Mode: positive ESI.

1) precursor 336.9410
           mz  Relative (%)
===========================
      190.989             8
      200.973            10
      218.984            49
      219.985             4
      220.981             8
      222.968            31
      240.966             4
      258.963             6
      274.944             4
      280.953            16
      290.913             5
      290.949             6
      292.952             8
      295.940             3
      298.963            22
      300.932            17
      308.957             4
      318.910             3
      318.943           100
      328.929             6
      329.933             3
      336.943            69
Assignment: Reads as inorganic or metal-containing ion. Estimated probability 0.80. tR 0.6 min.

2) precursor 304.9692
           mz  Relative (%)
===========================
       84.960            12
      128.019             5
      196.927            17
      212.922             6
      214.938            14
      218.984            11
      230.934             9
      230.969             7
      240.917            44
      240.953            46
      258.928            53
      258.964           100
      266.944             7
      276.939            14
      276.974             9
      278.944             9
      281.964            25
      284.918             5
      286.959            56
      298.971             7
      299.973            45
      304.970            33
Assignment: Reads as inorganic or metal-containing ion. Estimated probability 0.80. tR 0.6 min.

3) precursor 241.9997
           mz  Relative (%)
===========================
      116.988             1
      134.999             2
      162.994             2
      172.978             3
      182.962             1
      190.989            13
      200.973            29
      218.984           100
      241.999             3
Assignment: Reads as inorganic or metal-containing ion. Estimated probability 0.80. tR 0.6 min.

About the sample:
Source given for the study: environmental samples
Instrument: Q Exactive
Study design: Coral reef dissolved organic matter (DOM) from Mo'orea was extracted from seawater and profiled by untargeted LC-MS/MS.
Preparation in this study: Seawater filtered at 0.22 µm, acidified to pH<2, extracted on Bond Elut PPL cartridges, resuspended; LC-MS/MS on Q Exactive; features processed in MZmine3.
Setting: coral reef, Mo'orea
Material: seawater DOM (PPL extract)
Method: Q Exactive LC-MS/MS, PPL extract
Title: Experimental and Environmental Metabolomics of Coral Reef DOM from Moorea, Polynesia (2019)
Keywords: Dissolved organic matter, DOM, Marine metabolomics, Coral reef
